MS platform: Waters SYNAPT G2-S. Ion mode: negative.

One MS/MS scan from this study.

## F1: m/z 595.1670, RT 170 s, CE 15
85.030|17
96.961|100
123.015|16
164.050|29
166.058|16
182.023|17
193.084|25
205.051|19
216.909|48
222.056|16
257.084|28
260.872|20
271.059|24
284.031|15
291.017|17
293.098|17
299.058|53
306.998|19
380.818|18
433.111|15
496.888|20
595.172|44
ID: The ion is C27H31O15-. This scan alone may not settle the call. Much of the strong signal is not assigned to this ion.
